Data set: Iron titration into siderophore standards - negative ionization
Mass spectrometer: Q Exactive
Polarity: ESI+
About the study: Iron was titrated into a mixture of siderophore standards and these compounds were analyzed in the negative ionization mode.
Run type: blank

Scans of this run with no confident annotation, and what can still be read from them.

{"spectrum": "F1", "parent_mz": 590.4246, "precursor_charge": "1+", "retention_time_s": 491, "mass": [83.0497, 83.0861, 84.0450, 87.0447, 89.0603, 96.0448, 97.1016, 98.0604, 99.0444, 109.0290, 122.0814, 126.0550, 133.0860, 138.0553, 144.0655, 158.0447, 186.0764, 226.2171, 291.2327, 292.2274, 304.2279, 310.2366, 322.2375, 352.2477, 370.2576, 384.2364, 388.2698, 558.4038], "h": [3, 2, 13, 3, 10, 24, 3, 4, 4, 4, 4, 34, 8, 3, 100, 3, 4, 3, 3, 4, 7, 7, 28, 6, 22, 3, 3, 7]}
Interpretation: By mass alone: 144.0655 C6H10NO3+, 133.0860 C6H13O3+, 96.0448 C5H6NO+, 89.0603 C4H9O2+, 84.0450 C4H6NO+. Ranked ion formulas (unconfirmed): C31H60NO9+ (score 0.39, explains 89%). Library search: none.

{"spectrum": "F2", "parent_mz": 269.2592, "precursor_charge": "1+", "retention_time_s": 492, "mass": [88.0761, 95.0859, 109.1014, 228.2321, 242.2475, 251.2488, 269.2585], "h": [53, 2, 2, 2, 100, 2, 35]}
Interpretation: Ranked ion formulas (unconfirmed): C16H33N2O+ (score 0.89, explains 100%). The first would be C16H32N2O as [M+H]+. Under C16H33N2O+: assigned ions: 242.2475 C15H32NO+, 88.0761 C4H10NO+. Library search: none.

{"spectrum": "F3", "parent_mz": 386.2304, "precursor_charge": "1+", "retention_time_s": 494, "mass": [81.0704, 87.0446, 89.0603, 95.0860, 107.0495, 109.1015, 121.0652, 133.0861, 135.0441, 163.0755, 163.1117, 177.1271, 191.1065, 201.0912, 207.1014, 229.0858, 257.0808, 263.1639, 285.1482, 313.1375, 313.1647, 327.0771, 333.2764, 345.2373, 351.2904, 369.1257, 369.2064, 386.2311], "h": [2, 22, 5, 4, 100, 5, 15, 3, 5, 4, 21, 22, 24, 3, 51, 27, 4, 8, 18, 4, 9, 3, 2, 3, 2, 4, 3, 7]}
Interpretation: Ion C23H32NO4+, likely [M+NH4]+ of C23H28O4; structure open. (p = 0.82).
Assigned peaks: 87.0446 C4H7O2+; 95.0860 C7H11+; 107.0495 C7H7O+; 109.1015 C8H13+; 121.0652 C8H9O+; 135.0441 C8H7O2+; 163.0755 C10H11O2+; 163.1117 C11H15O+; 177.1271 C12H17O+; 191.1065 C12H15O2+ (C11H17NO2 lost); 207.1014 C12H15O3+ (C11H17NO lost); 229.0858 C14H13O3+ (C9H19NO lost); 263.1639 C16H23O3+ (C7H9NO lost); 285.1482 C18H21O3+ (C5H11NO lost); 386.2311 C23H32NO4+ (precursor)

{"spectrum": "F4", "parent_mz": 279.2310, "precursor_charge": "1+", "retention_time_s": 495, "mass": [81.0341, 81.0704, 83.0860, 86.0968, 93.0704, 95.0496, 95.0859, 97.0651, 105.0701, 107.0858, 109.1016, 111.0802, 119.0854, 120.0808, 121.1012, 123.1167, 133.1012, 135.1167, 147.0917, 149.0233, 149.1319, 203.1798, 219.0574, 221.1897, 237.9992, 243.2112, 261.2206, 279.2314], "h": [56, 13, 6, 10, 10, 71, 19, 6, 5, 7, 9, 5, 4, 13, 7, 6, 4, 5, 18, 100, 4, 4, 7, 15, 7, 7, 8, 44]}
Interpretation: By mass alone: 123.1167 C9H15+, 121.1012 C9H13+, 109.1016 C8H13+, 107.0858 C8H11+, 105.0701 C8H9+, 97.0651 C6H9O+, 95.0859 C7H11+, 95.0496 C6H7O+, 93.0704 C7H9+, 86.0968 C5H12N+, 83.0860 C6H11+, 81.0704 C6H9+, 81.0341 C5H5O+. No formula scored well. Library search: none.

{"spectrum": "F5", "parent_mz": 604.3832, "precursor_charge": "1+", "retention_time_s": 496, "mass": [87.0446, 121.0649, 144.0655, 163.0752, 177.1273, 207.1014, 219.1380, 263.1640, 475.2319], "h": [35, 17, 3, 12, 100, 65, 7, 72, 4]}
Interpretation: Likely Cc1cc(CCC(=O)OCCOCCOCCOC(=O)CCc2cc(C)c(O)c(C(C)(C)C)c2)cc(C(C)(C)C)c1O (C34H50O8, [M+NH4]+). Class: Benzene and substituted derivatives. (p = 0.85).
Assigned peaks: 87.0446 C4H7O2+; 121.0649 C8H9O+; 163.0752 C10H11O2+; 177.1273 C12H17O+ (*Cc1cc(C)c(O)c(C(C)(C)C)c1); 207.1014 C12H15O3+; 219.1380 C14H19O2+ (*C(=O)CCc1cc(C)c(O)c(C(C)(C)C)c1); 263.1640 C16H23O3+ (*CCOC(=O)CCc1cc(C)c(O)c(C(C)(C)C)c1)
Structure candidates for C34H50O8 [M+NH4]+, most likely first: Cc1cc(CCC(=O)OCCOCCOCCOC(=O)CCc2cc(C)c(O)c(C(C)(C)C)c2)cc(C(C)(C)C)c1O: 0.85; not listed: 0.15

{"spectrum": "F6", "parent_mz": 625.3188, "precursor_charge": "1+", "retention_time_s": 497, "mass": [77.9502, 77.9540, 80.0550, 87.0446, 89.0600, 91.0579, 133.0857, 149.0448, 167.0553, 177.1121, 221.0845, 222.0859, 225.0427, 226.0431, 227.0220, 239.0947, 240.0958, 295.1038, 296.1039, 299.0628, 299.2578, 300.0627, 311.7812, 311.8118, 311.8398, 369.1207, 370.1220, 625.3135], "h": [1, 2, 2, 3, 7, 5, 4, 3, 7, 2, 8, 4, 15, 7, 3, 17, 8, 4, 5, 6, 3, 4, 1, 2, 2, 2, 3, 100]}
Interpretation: By mass alone: 89.0600 C4H9O2+, 87.0446 C4H7O2+. Commonly read as 89.0600 (polyethylene glycol unit), though other structures fit. No formula scored well. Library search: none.

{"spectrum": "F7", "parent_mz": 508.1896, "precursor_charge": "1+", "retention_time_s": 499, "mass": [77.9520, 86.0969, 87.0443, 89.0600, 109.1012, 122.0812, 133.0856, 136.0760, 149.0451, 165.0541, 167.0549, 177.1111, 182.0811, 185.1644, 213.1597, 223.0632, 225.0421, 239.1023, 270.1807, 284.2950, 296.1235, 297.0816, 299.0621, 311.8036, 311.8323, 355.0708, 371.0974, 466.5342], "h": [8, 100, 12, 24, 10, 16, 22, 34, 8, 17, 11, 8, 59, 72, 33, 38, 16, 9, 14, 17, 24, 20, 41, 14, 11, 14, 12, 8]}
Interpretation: Likely siloxane background ion. This scan alone may not settle the call. (p = 0.93)

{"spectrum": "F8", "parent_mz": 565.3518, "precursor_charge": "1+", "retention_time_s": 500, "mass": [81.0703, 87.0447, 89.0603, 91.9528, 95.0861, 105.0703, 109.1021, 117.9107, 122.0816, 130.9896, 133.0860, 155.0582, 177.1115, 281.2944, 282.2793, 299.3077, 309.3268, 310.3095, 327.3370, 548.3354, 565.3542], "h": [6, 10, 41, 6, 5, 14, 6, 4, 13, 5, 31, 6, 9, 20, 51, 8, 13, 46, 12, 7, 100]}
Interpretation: By mass alone: 133.0860 C6H13O3+, 122.0816 C4H12NO3+, 109.1021 C8H13+, 105.0703 C8H9+, 95.0861 C7H11+, 89.0603 C4H9O2+, 87.0447 C4H7O2+, 81.0703 C6H9+. Commonly read as 133.0860 (polyethylene glycol unit), 89.0603 (polyethylene glycol unit), though other structures fit. No formula scored well. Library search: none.

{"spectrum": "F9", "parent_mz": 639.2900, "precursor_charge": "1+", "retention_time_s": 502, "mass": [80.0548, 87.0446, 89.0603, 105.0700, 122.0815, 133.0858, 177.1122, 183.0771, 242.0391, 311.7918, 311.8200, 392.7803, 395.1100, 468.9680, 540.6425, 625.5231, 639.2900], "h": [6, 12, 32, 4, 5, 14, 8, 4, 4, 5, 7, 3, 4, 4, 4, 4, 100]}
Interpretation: By mass alone: 122.0815 C4H12NO3+, 105.0700 C8H9+, 89.0603 C4H9O2+, 87.0446 C4H7O2+. Commonly read as 89.0603 (polyethylene glycol unit), though other structures fit. Ranked ion formulas (unconfirmed): C34H43N2O10+ (score 0.12, explains 63%). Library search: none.

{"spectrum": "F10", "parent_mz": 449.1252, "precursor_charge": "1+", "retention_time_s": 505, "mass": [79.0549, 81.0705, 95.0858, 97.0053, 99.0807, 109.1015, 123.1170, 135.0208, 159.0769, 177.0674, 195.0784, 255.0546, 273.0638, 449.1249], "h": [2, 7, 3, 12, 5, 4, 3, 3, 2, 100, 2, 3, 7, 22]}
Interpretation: Tentatively CCC1(COP(C)(=O)OCC2(CC)COP(C)(=O)OC2)COP(C)(=O)OC1 (C15H31O9P3, [M+H]+). Class: Organic phosphonic acids and derivatives. (p = 0.67).
Assigned peaks: 81.0705 C6H9+; 97.0053 CH6O3P+; 99.0807 C6H11O+; 109.1015 C8H13+; 177.0674 C7H14O3P+; 449.1249 C15H32O9P3+ (precursor)
Structure candidates for C15H31O9P3 [M+H]+, most likely first: CCC1(COP(C)(=O)OCC2(CC)COP(C)(=O)OC2)COP(C)(=O)OC1: 0.67; not listed: 0.33

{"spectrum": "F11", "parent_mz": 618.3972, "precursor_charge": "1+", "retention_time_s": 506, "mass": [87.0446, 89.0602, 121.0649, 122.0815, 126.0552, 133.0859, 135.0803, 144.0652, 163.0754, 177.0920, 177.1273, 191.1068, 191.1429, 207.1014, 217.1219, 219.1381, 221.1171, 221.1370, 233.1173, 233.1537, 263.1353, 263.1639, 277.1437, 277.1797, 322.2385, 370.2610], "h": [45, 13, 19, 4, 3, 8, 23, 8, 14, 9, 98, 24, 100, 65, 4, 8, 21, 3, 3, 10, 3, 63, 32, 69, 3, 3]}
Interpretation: Ion C35H56NO8+, likely [M+NH4]+ of C35H52O8; structure open. Class: Benzene and substituted derivatives. (p = 0.94).
Assigned peaks: 87.0446 C4H7O2+; 121.0649 C8H9O+; 135.0803 C9H11O+; 163.0754 C10H11O2+; 177.0920 C11H13O2+; 177.1273 C12H17O+; 191.1068 C12H15O2+; 191.1429 C13H19O+; 207.1014 C12H15O3+; 217.1219 C14H17O2+; 219.1381 C14H19O2+; 221.1171 C13H17O3+; 233.1537 C15H21O2+; 263.1639 C16H23O3+; 277.1437 C16H21O4+; 277.1797 C17H25O3+
Structure candidates for C35H52O8 [M+NH4]+, most likely first: COc1c(C)cc(CCC(=O)OCCOCCOCCOC(=O)CCc2cc(C)c(O)c(C(C)(C)C)c2)cc1C(C)(C)C: 0.06; CCC(C)(C)c1cc(CCC(=O)OCCOCCOCCOC(=O)CCc2cc(C)c(O)c(C(C)(C)C)c2)cc(C)c1O (in silico): 0.05; Cc1cc(CCC(=O)OCCOCCOCCOC(=O)CCc2cc(C(C)(C)C)c(O)c(C)c2C)cc(C(C)(C)C)c1O (in silico): 0.03; not listed: 0.86

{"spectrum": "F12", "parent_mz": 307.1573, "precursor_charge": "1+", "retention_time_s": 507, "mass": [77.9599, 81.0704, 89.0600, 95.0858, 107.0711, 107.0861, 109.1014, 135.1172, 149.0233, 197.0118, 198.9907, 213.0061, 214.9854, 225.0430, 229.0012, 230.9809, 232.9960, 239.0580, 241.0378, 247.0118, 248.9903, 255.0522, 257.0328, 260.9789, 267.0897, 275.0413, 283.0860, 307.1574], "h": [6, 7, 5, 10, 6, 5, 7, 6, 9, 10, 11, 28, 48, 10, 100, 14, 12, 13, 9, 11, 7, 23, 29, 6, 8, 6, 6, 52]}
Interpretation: By mass alone: 135.1172 C10H15+, 109.1014 C8H13+, 107.0861 C8H11+, 107.0711 C4H11O3+, 95.0858 C7H11+, 89.0600 C4H9O2+, 81.0704 C6H9+. No formula scored well. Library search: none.

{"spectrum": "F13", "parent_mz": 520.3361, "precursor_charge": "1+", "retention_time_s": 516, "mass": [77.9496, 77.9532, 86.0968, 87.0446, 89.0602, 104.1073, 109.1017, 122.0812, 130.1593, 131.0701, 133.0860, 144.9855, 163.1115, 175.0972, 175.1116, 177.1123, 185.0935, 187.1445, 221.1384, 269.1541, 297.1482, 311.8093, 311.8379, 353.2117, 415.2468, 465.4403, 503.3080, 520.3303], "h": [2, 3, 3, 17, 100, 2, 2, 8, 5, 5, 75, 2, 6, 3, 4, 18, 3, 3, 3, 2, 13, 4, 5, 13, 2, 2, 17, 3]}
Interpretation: By mass alone: 133.0860 C6H13O3+, 130.1593 C8H20N+, 122.0812 C4H12NO3+, 89.0602 C4H9O2+, 87.0446 C4H7O2+. Commonly read as 133.0860 (polyethylene glycol unit), 89.0602 (polyethylene glycol unit), though other structures fit. Ranked ion formulas (unconfirmed): C26H47N3NaO6+ (score 0.09, explains 79%). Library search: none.

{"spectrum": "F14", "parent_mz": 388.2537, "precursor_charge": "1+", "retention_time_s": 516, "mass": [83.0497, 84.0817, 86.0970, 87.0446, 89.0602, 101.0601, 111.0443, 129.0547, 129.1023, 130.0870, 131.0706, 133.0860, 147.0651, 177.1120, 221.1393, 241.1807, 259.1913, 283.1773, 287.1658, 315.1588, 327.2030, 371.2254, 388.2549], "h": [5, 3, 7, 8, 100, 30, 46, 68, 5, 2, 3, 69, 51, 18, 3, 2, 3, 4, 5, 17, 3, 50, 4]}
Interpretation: Likely Octaethylene glycol, OCCOCCOCCOCCOCCOCCOCCOCCO or a close isomer (C16H34O9, [M+NH4]+). (p = 0.77).
Assigned peaks: 83.0497 C5H7O+; 87.0446 C4H7O2+; 89.0602 C4H9O2+; 101.0601 C5H9O2+; 111.0443 C6H7O2+; 129.0547 C6H9O3+; 133.0860 C6H13O3+; 147.0651 C6H11O4+; 177.1120 C8H17O4+; 388.2549 C16H38NO9+ (precursor)
Structure candidates for C16H34O9 [M+NH4]+, most likely first: Octaethylene glycol, OCCOCCOCCOCCOCCOCCOCCOCCO: 0.42; not listed: 0.58

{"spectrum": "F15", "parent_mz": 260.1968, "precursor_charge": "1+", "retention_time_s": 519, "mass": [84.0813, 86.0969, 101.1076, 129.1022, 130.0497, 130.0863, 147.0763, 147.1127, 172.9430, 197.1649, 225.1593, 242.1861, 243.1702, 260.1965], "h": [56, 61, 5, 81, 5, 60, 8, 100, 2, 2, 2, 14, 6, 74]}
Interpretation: Ion C12H26N3O3+, likely [M+H]+ of C12H25N3O3; structure open. Class: Carboxylic acids and derivatives. (p = 1.00).
Assigned peaks: 84.0813 C5H10N+ (C7H16N2O3 lost); 86.0969 C5H12N+ (C7H14N2O3 lost); 101.1076 C5H13N2+ (C7H13NO3 lost); 129.1022 C6H13N2O+ (C6H13NO2 lost); 130.0497 C5H8NO3+ (C7H18N2 lost); 130.0863 C6H12NO2+ (C6H14N2O lost); 147.0763 C5H11N2O3+ (C7H15N lost); 147.1127 C6H15N2O2+ (C6H11NO lost); 242.1861 C12H24N3O2+ (H2O lost); 243.1702 C12H23N2O3+ (NH3 lost); 260.1965 C12H26N3O3+ (precursor)
Structure candidates for C12H25N3O3 [M+H]+, most likely first: isoleucyl-lysine, CCC(C)C(N)C(=O)NC(CCCCN)C(=O)O: 0.20; leucyllysine, CC(C)CC(N)C(=O)NC(CCCCN)C(=O)O: 0.12; not listed: 0.68

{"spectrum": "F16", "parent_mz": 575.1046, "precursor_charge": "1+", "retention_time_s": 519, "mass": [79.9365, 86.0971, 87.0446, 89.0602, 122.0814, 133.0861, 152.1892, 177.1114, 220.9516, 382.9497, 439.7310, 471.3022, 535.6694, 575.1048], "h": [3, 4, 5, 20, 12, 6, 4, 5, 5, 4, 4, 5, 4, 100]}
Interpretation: By mass alone: 133.0861 C6H13O3+, 122.0814 C4H12NO3+, 89.0602 C4H9O2+, 87.0446 C4H7O2+, 86.0971 C5H12N+. Commonly read as 133.0861 (polyethylene glycol unit), 89.0602 (polyethylene glycol unit), 86.0971 (leucine or isoleucine immonium), though other structures fit. No formula scored well. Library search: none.

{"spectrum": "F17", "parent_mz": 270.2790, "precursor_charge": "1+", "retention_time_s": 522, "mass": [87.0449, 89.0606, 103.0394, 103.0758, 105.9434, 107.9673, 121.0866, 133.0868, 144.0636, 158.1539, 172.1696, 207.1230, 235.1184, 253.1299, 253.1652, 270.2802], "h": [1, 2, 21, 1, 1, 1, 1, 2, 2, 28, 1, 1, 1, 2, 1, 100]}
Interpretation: Ion formula probably C17H36NO+. This spectrum alone may not be enough to confirm it. (p = 0.82).
Assigned peaks: 158.1539 C9H20NO+ (C8H16 lost); 270.2802 C17H36NO+ (precursor)
Structure candidates for C17H35NO [M+H]+, most likely first: N-octylnonanamide, CCCCCCCCNC(=O)CCCCCCCC: 0.15; not listed: 0.85

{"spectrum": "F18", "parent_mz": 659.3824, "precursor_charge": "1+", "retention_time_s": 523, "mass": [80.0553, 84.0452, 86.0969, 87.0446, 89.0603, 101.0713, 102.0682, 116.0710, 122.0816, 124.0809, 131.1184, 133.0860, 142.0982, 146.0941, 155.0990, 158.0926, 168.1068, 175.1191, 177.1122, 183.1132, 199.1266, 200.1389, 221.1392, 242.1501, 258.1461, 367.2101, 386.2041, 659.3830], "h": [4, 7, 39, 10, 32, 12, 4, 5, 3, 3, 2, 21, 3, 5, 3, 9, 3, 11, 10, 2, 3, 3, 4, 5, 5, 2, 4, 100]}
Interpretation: By mass alone: 158.0926 C6H12N3O2+, 133.0860 C6H13O3+, 131.1184 C6H15N2O+, 122.0816 C4H12NO3+, 116.0710 C5H10NO2+, 101.0713 C4H9N2O+, 89.0603 C4H9O2+, 87.0446 C4H7O2+, 86.0969 C5H12N+, 84.0452 C4H6NO+. Commonly read as 133.0860 (polyethylene glycol unit), 89.0603 (polyethylene glycol unit), 86.0969 (leucine or isoleucine immonium), though other structures fit. No formula scored well. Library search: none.

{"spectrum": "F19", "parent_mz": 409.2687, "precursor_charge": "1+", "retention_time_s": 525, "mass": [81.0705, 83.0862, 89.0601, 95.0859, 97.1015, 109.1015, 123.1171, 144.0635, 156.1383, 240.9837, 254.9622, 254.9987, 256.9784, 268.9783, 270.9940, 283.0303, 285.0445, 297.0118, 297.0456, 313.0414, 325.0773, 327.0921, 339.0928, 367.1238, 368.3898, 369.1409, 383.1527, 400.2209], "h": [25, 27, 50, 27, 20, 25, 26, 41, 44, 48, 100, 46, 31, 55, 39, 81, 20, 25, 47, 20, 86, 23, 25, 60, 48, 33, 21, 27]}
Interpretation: By mass alone: 123.1171 C9H15+, 109.1015 C8H13+, 97.1015 C7H13+, 95.0859 C7H11+, 89.0601 C4H9O2+, 83.0862 C6H11+, 81.0705 C6H9+. Commonly read as 89.0601 (polyethylene glycol unit), though other structures fit. No formula scored well. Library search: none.
